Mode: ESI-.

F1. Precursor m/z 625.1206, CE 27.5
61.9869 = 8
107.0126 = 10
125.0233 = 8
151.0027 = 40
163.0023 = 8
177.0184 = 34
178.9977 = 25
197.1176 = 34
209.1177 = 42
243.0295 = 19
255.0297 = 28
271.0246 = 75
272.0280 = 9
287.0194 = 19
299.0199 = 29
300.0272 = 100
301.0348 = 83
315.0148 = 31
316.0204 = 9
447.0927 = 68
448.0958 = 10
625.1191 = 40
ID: Likely 3-O-beta-(6''-trans-caffeoyl)-galactopyranosyl quercetin, O=C(C=Cc1ccc(O)c(O)c1)OCC1OC(Oc2c(-c3ccc(O)c(O)c3)oc3cc(O)cc(O)c3c2=O)C(O)C(O)C1O or a close isomer (C30H26O15, [M-H]-). Estimated probability 0.83.
Assigned peaks: 243.0295 C13H7O5-; 300.0272 C15H8O7-•; 301.0348 C15H9O7-; 447.0927 C21H19O11-; 625.1191 C30H25O15- precursor

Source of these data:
Source given for the study: Morella rubra
Instrument: Q Exactive
Project: Reference metabolome of Morella rubra, several tissues, redundant spectra removed
